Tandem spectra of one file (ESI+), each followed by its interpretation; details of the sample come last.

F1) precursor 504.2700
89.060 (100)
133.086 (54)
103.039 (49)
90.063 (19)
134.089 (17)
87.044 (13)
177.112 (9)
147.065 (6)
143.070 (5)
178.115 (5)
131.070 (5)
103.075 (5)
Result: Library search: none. Tentative formulas, best first: C22H44NNaO8P+ (score 0.28, explains 78%). Small ions: 147.065 C6H11O4+, 143.070 C7H11O3+, 133.086 C6H13O3+, 131.070 C6H11O3+, 103.075 C5H11O2+, 103.039 C4H7O3+, 89.060 C4H9O2+, 87.044 C4H7O2+. Elutes at 4.3 min.

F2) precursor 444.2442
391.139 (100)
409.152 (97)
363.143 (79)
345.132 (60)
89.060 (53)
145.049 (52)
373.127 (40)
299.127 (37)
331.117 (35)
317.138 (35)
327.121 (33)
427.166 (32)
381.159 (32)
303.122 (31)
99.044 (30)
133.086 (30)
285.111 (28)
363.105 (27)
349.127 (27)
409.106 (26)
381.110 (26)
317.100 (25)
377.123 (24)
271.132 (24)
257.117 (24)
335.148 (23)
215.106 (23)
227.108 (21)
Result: Ion formula C18H38NO11+; adduct and structure open. A better scan would help confirm this. Much of the strong signal is not assigned to this ion. Elutes at 4.2 min.

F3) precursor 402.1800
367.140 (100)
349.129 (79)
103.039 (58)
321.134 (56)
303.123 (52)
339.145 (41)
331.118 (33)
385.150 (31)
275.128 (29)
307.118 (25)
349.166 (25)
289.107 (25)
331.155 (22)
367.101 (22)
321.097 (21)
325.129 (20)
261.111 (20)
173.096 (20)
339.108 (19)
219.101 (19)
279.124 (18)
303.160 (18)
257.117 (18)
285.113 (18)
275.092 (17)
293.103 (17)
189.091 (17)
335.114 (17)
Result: Reads as calcium adduct ion (CaC17H32NO7+). Estimated probability 0.85. Elutes at 4.4 min.

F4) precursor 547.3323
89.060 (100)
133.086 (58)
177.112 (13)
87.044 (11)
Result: [M+H]+ of C24H50O13, probably dodecaethylene glycol, OCCOCCOCCOCCOCCOCCOCCOCCOCCOCCOCCOCCO. Likely class: Organooxygen compounds. Estimated probability 0.84. Elutes at 4.4 min.
Possible structures for C24H50O13 [M+H]+ (probability): dodecaethylene glycol, OCCOCCOCCOCCOCCOCCOCCOCCOCCOCCOCCOCCO (84%) | other (16%)
Peak formulas, by exact mass: 87.044 C4H7O2+ | 89.060 C4H9O2+ | 133.086 C6H13O3+ | 177.112 C8H17O4+

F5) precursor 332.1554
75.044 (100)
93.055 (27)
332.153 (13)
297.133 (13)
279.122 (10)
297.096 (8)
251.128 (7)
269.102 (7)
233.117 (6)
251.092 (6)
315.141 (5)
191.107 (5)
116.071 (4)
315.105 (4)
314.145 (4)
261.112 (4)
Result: Likely formula C11H22O10 ([M+NH4]+, ion C11H26NO10+). Estimated probability 0.74. Elutes at 4.4 min.
Peak formulas, by exact mass: 75.044 C3H7O2+ | 93.055 C3H9O3+ | 314.145 C11H24NO9+ | 332.153 C11H26NO10+ precursor

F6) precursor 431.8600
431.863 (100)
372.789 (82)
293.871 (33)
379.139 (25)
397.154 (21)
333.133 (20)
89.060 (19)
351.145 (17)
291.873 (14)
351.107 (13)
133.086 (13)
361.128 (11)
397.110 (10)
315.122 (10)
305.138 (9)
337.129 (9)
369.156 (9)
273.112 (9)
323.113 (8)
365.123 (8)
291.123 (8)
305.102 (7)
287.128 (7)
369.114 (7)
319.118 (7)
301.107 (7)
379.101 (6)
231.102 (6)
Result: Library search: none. No confident formula. Small ions: 133.086 C6H13O3+, 89.060 C4H9O2+. Elutes at 4.2 min.

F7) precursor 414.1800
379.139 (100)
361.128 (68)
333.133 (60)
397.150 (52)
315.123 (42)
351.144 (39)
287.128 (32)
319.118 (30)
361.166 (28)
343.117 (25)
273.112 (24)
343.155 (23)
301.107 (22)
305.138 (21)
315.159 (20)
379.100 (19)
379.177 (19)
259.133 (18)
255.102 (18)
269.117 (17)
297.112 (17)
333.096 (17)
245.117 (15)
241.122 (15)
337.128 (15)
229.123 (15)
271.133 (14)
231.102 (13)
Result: Likely metal adduct ion. Estimated probability 0.74. Elutes at 4.4 min.

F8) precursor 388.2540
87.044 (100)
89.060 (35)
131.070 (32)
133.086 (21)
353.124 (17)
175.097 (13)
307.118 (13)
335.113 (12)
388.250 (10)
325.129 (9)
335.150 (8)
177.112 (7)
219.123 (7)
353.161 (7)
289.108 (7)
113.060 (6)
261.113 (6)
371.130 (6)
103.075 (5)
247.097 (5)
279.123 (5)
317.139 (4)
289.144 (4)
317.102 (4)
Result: Tentatively COC(COCCOCCOCCOCCOCCOCCO)OC or a related isomer (C16H34O9, [M+NH4]+). Estimated probability 0.51. Elutes at 4.3 min.
Possible structures for C16H34O9 [M+NH4]+ (probability): Octaethylene glycol, OCCOCCOCCOCCOCCOCCOCCOCCO (30%) | COC(COCCOCCOCCOCCOCCOCCO)OC (15%) | other (55%)
Peak formulas, by exact mass: 87.044 C4H7O2+ | 89.060 C4H9O2+ | 103.075 C5H11O2+ | 113.060 C6H9O2+ | 131.070 C6H11O3+ | 133.086 C6H13O3+ | 175.097 C8H15O4+ | 177.112 C8H17O4+ | 388.250 C16H38NO9+ precursor

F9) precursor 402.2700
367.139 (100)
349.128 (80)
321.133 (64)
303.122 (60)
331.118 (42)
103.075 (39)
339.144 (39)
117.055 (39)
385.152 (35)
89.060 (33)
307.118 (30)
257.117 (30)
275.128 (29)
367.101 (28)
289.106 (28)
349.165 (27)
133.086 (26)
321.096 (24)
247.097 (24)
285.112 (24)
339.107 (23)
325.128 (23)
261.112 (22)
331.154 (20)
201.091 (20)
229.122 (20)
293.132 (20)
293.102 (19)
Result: Likely formula C17H36O9 ([M+NH4]+, ion C17H40NO9+). Much of the strong signal is not assigned to this ion. Elutes at 4.3 min.

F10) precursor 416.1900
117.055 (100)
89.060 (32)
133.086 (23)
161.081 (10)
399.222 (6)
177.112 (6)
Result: Tentative composition C19H30NO9+. Estimated probability 0.56. Elutes at 4.3 min.
Possible structures for C19H26O9 [M+NH4]+ (probability): COC(=O)COCCOCCOCCOCCOC(=O)C(=O)c1ccccc1 (31%) | other (69%)
Peak formulas, by exact mass: 89.060 C4H9O2+ | 117.055 C5H9O3+ | 133.086 C6H13O3+ | 161.081 C7H13O4+ | 177.112 C8H17O4+

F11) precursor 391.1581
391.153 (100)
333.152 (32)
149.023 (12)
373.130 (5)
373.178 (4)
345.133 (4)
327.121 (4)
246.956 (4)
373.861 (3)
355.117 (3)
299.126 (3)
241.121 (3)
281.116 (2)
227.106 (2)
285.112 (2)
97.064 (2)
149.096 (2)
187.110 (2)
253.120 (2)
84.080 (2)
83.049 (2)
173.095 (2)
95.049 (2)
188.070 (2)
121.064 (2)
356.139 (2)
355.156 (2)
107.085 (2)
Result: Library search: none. No confident formula. Small ions: 84.080 C5H10N+, 83.049 C5H7O+. Elutes at 4.2 min.

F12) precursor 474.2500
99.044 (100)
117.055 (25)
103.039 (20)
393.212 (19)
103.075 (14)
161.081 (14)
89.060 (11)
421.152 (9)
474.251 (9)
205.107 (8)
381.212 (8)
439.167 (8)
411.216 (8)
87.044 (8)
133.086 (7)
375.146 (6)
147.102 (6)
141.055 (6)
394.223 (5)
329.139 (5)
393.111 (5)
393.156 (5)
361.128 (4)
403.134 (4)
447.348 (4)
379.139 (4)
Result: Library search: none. Tentative formulas, best first: C26H36NO7+ (score 0.11, explains 78%). Small ions: 161.081 C7H13O4+, 147.102 C7H15O3+, 141.055 C7H9O3+, 133.086 C6H13O3+, 117.055 C5H9O3+, 103.075 C5H11O2+, 103.039 C4H7O3+, 99.044 C5H7O2+, 89.060 C4H9O2+, 87.044 C4H7O2+. Elutes at 4.3 min.

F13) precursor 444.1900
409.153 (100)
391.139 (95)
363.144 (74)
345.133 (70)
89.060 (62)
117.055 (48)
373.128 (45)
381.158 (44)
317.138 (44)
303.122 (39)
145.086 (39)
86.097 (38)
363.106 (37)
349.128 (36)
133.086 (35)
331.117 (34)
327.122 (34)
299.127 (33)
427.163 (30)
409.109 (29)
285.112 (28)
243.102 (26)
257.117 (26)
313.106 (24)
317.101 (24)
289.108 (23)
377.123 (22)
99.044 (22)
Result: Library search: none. No confident formula. Mass differences fit NH3 to 427.163, H2O + NH3 to 409.153. Small ions: 145.086 C7H13O3+, 133.086 C6H13O3+, 117.055 C5H9O3+, 99.044 C5H7O2+, 89.060 C4H9O2+, 86.097 C5H12N+. Elutes at 4.3 min.

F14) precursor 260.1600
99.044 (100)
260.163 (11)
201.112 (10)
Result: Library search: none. Tentative formulas, best first: C11H22N3O4+ (score 0.11, explains 93%). Small ions: 99.044 C5H7O2+. Elutes at 4.4 min.

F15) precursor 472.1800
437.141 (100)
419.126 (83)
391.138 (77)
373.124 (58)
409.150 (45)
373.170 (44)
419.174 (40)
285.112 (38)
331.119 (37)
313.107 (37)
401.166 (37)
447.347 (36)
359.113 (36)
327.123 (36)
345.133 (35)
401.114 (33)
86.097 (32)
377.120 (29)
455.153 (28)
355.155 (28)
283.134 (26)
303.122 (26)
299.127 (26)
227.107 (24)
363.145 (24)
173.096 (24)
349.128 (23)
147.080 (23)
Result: Ion formula C21H30NO11+; adduct and structure open. Estimated probability 1.00. Elutes at 4.3 min.
Peak formulas, by exact mass: 147.080 C10H11O+ | 173.096 C12H13O+ | 227.107 C15H15O2+ | 283.134 C18H19O3+ | 299.127 C18H19O4+ | 303.122 C17H19O5+ | 313.107 C18H17O5+ | 327.123 C19H19O5+ | 331.119 C18H19O6+ | 345.133 C19H21O6+ | 349.128 C18H21O7+ | 359.113 C19H19O7+ | 363.145 C19H23O7+ | 391.138 C20H23O8+ | 409.150 C20H25O9+

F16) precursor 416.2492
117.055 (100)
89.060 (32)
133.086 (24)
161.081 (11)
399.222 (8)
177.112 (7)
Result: Tentatively COC(=O)COCCOCCOCCOCCOCCOCCOCCO or a related isomer (C17H34O10, [M+NH4]+). Estimated probability 0.52. Elutes at 4.4 min.
Possible structures for C17H34O10 [M+NH4]+ (probability): COC(=O)COCCOCCOCCOCCOCCOCCOCCO (38%) | other (62%)
Peak formulas, by exact mass: 89.060 C4H9O2+ | 117.055 C5H9O3+ | 133.086 C6H13O3+ | 161.081 C7H13O4+ | 177.112 C8H17O4+ | 399.222 C17H35O10+

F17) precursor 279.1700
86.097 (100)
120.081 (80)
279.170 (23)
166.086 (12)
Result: Tentatively H-Leu-Phe-OH, CC(C)CC(N)C(=O)NC(Cc1ccccc1)C(=O)O or a related isomer (C15H22N2O3, [M+H]+). Estimated probability 0.57. Elutes at 4.2 min.
Possible structures for C15H22N2O3 [M+H]+ (probability): H-Leu-Phe-OH, CC(C)CC(N)C(=O)NC(Cc1ccccc1)C(=O)O (22%) | H-Ile-Phe, CCC(C)C(N)C(=O)NC(Cc1ccccc1)C(=O)O (7%) | other (71%)
Peak formulas, by exact mass: 86.097 C5H12N+ | 120.081 C8H10N+ | 166.086 C9H12NO2+ | 279.170 C15H23N2O3+ precursor

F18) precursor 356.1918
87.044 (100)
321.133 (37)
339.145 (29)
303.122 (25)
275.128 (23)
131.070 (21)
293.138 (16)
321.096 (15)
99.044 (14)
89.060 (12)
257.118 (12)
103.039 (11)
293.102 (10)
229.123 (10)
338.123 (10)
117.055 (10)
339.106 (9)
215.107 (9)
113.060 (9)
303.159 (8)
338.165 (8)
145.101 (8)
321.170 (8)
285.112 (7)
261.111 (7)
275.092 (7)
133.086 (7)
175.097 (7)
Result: Tentative composition C14H30NO9+. A better scan would help confirm this. Elutes at 4.3 min.

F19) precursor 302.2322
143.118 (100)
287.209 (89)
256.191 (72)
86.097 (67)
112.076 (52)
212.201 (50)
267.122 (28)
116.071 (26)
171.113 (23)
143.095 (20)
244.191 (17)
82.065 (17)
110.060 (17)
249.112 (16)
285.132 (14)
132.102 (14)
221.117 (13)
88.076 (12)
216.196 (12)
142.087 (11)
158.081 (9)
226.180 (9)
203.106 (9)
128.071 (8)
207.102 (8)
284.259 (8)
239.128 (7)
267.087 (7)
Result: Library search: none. No confident formula. Mass differences fit C2H6O to 256.191. Small ions: 158.081 C7H12NO3+, 142.087 C7H12NO2+, 132.102 C6H14NO2+, 128.071 C6H10NO2+, 116.071 C5H10NO2+, 112.076 C6H10NO+, 88.076 C4H10NO+, 86.097 C5H12N+, 82.065 C5H8N+. Elutes at 4.3 min.

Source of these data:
Source given for the study: environmental samples
MS platform: Q Exactive
Study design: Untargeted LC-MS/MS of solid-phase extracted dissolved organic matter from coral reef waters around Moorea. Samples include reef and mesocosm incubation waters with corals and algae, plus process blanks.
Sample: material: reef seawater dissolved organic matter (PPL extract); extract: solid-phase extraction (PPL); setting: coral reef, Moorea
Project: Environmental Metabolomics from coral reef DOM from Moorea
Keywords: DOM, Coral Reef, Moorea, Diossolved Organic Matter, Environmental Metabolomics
